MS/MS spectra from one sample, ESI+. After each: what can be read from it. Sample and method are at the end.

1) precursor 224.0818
- Big peaks [above 50% of base peak]: 224.082 [C13H10N3O+ (precursor)]; 207.055 [C13H7N2O+ (loss of NH3)]
- Mid-size peaks [15-50%]: 179.060 [C12H7N2+ (loss of CH3NO)]
- Small peaks [below 15%]: 197.071 [C12H9N2O+ (loss of HCN)]
ID: [M+H]+ of C13H9N3O, probably phenazine-1-carboxamide, NC(=O)c1cccc2nc3ccccc3nc12. Class: Diazanaphthalenes. Estimated probability 0.86. Retention 3.0 min.
Structure candidates for C13H9N3O [M+H]+, most likely first: 86% phenazine-1-carboxamide, NC(=O)c1cccc2nc3ccccc3nc12; 14% not listed

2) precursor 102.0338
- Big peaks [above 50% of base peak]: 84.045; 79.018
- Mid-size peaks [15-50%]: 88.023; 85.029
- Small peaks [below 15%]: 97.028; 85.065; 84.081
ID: Unassigned. Retention 2.1 min.

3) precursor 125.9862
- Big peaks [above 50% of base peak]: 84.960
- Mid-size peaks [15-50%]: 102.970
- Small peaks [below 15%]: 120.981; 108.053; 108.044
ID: Likely calcium adduct ion: CaC3H4NO2+. Estimated probability 0.65. Retention 2.7 min.

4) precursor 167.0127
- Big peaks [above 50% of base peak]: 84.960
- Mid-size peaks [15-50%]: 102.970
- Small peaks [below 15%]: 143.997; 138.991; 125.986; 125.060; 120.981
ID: Likely inorganic or metal-containing ion. Estimated probability 0.80. Retention 2.8 min.

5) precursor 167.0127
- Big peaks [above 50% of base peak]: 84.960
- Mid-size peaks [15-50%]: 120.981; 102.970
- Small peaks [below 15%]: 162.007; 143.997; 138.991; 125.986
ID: Likely inorganic or metal-containing ion. Estimated probability 0.80. Retention 2.5 min.

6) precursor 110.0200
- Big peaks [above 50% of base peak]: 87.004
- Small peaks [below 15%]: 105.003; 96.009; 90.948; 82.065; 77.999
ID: Likely magnesium adduct ion: MgC2H4N3O+. Estimated probability 0.92. Retention 3.0 min.

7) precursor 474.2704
- Big peaks [above 50% of base peak]: 474.271 [C23H40NO9+ (precursor)]; 216.123 [C10H18NO4+]; 159.065 [C7H11O4+]
- Mid-size peaks [15-50%]: 99.044 [C5H7O2+]
- Small peaks [below 15%]: 242.140; 176.092 [C7H14NO4+]; 144.065; 136.076; 129.102; 123.117 [C9H15+]; 120.081 [C8H10N+]; 115.039 [C5H7O3+]; 110.071; 102.091 [C5H12NO+]; 86.097 [C5H12N+]; 84.081 [C5H10N+]; 81.070 [C6H9+]
ID: Tentative composition C23H40NO9+. A better scan would help confirm this. Estimated probability 0.74. Retention 2.5 min.

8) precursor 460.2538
- Big peaks [above 50% of base peak]: 102.091 [C5H12NO+]
- Mid-size peaks [15-50%]: 460.257 [C22H38NO9+ (precursor)]; 123.117 [C9H15+]
- Small peaks [below 15%]: 291.144; 216.123 [C10H18NO4+]; 184.169; 159.065 [C7H11O4+]; 145.050; 136.076; 129.102; 128.107 [C7H14NO+]; 120.081; 110.071; 99.044; 95.086; 86.097 [C5H12N+]; 86.060; 84.081 [C5H10N+]; 81.070 [C6H9+]
ID: Tentative composition C22H38NO9+. A better scan would help confirm this. Estimated probability 0.72. Retention 2.4 min.
Structure candidates for C22H37NO9 [M+H]+, most likely first: 11% COC(=O)CCC(=O)OCCOC(=O)CCC(=O)OCCN1C(C)(C)CC(O)CC1(C)C (in silico); 89% not listed

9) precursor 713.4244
- Big peaks [above 50% of base peak]: 216.123 [C10H18NO4+]; 136.076 [C8H10NO+]
- Mid-size peaks [15-50%]: 713.426 [C36H61N2O12+ (precursor)]; 298.201 [C16H28NO4+]; 159.065 [C7H11O4+]; 123.117 [C9H15+]; 84.081 [C5H10N+]
- Small peaks [below 15%]: 499.301 [C25H43N2O8+]; 285.181 [C14H25N2O4+]; 242.136; 223.108 [C11H15N2O3+]; 203.121; 202.107 [C9H16NO4+]; 171.076 [C7H11N2O3+]; 166.159 [C11H20N+]; 120.081 [C8H10N+]; 115.039 [C5H7O3+]; 102.091 [C5H12NO+]; 99.044 [C5H7O2+]; 86.096 [C5H12N+]; 86.060 [C4H8NO+]; 81.070 [C6H9+]
ID: Tentative composition C36H61N2O12+. Estimated probability 0.67. Retention 2.5 min.

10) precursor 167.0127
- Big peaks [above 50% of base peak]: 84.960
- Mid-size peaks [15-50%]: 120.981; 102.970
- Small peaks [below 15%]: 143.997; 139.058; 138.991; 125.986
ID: Likely inorganic or metal-containing ion. Estimated probability 0.80. Retention 3.0 min.

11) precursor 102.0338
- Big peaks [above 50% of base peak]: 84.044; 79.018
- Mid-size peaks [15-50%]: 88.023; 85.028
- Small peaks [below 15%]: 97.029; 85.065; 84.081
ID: No annotation. Retention 2.7 min.

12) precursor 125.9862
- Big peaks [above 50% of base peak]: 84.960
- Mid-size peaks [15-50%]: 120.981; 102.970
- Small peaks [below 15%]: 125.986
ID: Likely calcium adduct ion: CaC3H4NO2+. Estimated probability 0.65. Retention 3.0 min.

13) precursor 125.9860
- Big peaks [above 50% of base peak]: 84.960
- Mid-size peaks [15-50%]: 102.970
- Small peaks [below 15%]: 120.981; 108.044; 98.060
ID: Likely calcium adduct ion: CaC3H4NO2+. Estimated probability 0.65. Retention 2.6 min.

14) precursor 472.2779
- Big peaks [above 50% of base peak]: 240.134 [C11H18N3O3+]; 143.118 [C7H15N2O+]; 86.097 [C5H12N+]; 86.060 [C4H8NO+]
- Mid-size peaks [15-50%]: 339.204 [C16H27N4O4+ (loss of C5H11NO3)]; 311.208 [C15H27N4O3+ (loss of C6H11NO4)]; 302.170 [C13H24N3O5+ (loss of C8H14N2O2)]; 258.145 [C11H20N3O4+]; 171.113 [C8H15N2O2+]; 171.077 [C7H11N2O3+]; 143.082 [C6H11N2O2+]; 136.076 [C8H10NO+]; 129.102 [C6H13N2O+]; 120.081 [C8H10N+]; 116.071 [C5H10NO2+]; 110.071 [C5H8N3+]
- Small peaks [below 15%]: 195.077 [C9H11N2O3+]; 189.087 [C7H13N2O4+]; 159.113 [C7H15N2O2+]; 155.082 [C7H11N2O2+]; 115.087 [C5H11N2O+]; 84.081 [C5H10N+]
ID: Ion C21H38N5O7+, likely [M+H]+ of C21H37N5O7; structure open. A better scan would help confirm this. Estimated probability 0.72. Retention 2.1 min.

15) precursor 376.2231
- Big peaks [above 50% of base peak]: 233.165 [C14H21N2O+ (loss of C6H9NO3)]; 120.081 [C8H10N+]; 116.071 [C5H10NO2+]
- Mid-size peaks [15-50%]: 261.160 [C15H21N2O2+ (loss of C5H9NO2)]; 86.097 [C5H12N+]
- Small peaks [below 15%]: 263.141; 246.132; 245.128; 229.155; 218.137; 129.102; 115.087; 86.060; 84.081
ID: Tentatively Leu-Phe-Pro, CC(C)CC(N)C(=O)NC(Cc1ccccc1)C(=O)N1CCCC1C(=O)O or a related isomer (C20H29N3O4, [M+H]+). Class: Carboxylic acids and derivatives. Estimated probability 0.52. Retention 2.2 min.
Structure candidates for C20H29N3O4 [M+H]+, most likely first: 25% Leu-Phe-Pro, CC(C)CC(N)C(=O)NC(Cc1ccccc1)C(=O)N1CCCC1C(=O)O; 9% Ile-Phe-Pro, CCC(C)C(N)C(=O)NC(Cc1ccccc1)C(=O)N1CCCC1C(=O)O; 4% Phe-Leu-Pro, CC(C)CC(NC(=O)C(N)Cc1ccccc1)C(=O)N1CCCC1C(=O)O; 4% Phe-Ile-Pro, CCC(C)C(NC(=O)C(N)Cc1ccccc1)C(=O)N1CCCC1C(=O)O; 58% not listed

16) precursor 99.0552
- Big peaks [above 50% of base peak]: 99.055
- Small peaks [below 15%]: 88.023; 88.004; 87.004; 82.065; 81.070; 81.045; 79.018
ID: Ion C4H7N2O+, likely [M+H]+ of C4H6N2O; structure open. Retention 2.9 min.

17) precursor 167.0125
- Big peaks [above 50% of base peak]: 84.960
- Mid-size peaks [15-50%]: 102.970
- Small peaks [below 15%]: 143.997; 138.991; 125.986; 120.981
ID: Likely inorganic or metal-containing ion. Estimated probability 0.80. Retention 2.6 min.

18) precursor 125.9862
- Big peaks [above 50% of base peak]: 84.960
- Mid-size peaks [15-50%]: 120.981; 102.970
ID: Likely calcium adduct ion: CaC3H4NO2+. Estimated probability 0.65. Retention 2.9 min.

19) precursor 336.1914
- Big peaks [above 50% of base peak]: 143.118 [C7H15N2O+ (loss of C10H11NO3)]; 120.081 [C8H10N+]
- Mid-size peaks [15-50%]: 166.086 [C9H12NO2+ (loss of C8H14N2O2)]; 86.097 [C5H12N+]
- Small peaks [below 15%]: 336.194 [C17H26N3O4+ (precursor)]; 318.179; 318.143; 265.118 [C13H17N2O4+ (loss of C4H9N)]; 237.123 [C12H17N2O3+ (loss of C5H9NO)]; 223.072; 209.129 [C11H17N2O2+ (loss of C6H9NO2)]; 205.097 [C11H13N2O2+ (loss of C6H13NO2)]; 189.123 [C8H17N2O3+ (loss of C9H9NO)]; 177.102 [C10H13N2O+ (loss of C7H13NO3)]; 171.113 [C8H15N2O2+ (loss of C9H11NO2)]; 132.102 [C6H14NO2+]; 132.081; 104.070; 96.081; 86.060; 84.081
ID: Tentatively Gly-Leu-Phe, CC(C)CC(NC(=O)CN)C(=O)NC(Cc1ccccc1)C(=O)O or a related isomer (C17H25N3O4, [M+H]+). Estimated probability 0.51. Retention 2.3 min.
Structure candidates for C17H25N3O4 [M+H]+, most likely first: 29% Gly-Leu-Phe, CC(C)CC(NC(=O)CN)C(=O)NC(Cc1ccccc1)C(=O)O; 5% Gly-Phe-Leu, CC(C)CC(NC(=O)C(Cc1ccccc1)NC(=O)CN)C(=O)O; 5% Gly-Phe-Ile, CCC(C)C(NC(=O)C(Cc1ccccc1)NC(=O)CN)C(=O)O; 5% Gly-Ile-Phe, CCC(C)C(NC(=O)CN)C(=O)NC(Cc1ccccc1)C(=O)O; 56% not listed

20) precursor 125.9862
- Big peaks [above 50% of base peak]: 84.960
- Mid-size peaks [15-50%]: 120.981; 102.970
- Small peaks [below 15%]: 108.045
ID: Likely calcium adduct ion: CaC3H4NO2+. Estimated probability 0.65. Retention 2.8 min.

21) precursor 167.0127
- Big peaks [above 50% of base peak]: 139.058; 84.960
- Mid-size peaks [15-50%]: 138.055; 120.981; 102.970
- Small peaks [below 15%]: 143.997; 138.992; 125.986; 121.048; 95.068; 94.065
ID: Likely inorganic or metal-containing ion. A better scan would help confirm this. Estimated probability 0.78. Retention 2.9 min.

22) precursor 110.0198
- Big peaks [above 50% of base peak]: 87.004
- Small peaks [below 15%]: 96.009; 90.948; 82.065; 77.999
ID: Likely magnesium adduct ion: MgC2H4N3O+. A better scan would help confirm this. Estimated probability 0.90. Retention 2.7 min.

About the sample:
Organism: Homo sapiens
Acquired on: Q Exactive
Extract: methanol-water (1:1)
Material: tooth powder
Method: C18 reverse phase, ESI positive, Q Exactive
Clinical group: no disease reported
Title: phase2 1000 teeth
Repository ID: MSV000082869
